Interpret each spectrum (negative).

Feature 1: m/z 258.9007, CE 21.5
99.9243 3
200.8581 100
Likely inorganic or metal-containing ion. Eluted at 16.1 min.

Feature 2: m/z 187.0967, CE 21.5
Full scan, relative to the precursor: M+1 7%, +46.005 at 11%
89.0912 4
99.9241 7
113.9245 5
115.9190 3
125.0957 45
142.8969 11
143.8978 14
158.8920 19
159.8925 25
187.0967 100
Likely inorganic or metal-containing ion. This scan alone may not settle the call. Eluted at 16.1 min.

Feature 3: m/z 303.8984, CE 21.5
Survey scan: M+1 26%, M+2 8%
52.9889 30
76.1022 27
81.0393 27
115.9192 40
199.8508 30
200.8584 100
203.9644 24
Likely inorganic or metal-containing ion. Eluted at 16.1 min.

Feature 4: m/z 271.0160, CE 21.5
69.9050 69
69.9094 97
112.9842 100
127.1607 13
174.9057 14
Likely inorganic or metal-containing ion. This scan alone may not settle the call. Eluted at 16.1 min.

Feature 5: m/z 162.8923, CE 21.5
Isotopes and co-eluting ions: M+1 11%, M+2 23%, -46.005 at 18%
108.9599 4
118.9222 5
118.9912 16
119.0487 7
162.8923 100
Likely inorganic or metal-containing ion. This scan alone may not settle the call. Eluted at 16.1 min.

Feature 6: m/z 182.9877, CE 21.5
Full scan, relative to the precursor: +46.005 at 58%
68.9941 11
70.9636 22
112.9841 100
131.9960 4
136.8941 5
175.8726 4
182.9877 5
Likely inorganic or metal-containing ion. Eluted at 16.1 min.

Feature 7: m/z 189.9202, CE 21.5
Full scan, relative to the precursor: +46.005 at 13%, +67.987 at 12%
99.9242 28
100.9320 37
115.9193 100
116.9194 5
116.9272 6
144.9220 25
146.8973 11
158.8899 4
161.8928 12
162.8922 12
Likely inorganic or metal-containing ion. Eluted at 16.1 min.

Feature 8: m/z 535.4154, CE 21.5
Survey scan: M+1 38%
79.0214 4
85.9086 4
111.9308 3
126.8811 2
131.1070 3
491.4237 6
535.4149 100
Composition C36H55O3-; not identified further. This scan alone may not settle the call. Eluted at 16.1 min.

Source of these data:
Organism or sample type: Solanum lycopersicum
MS platform: Thermo Q Exactive Plus Orbitrap
Preparation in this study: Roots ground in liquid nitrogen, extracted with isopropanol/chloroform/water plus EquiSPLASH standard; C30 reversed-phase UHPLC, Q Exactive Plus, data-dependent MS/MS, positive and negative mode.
Strain: Moneymaker
Treatment: hypoxia (48 h waterlogging)
Method: C30 reversed phase, negative mode
Material: roots
Extract: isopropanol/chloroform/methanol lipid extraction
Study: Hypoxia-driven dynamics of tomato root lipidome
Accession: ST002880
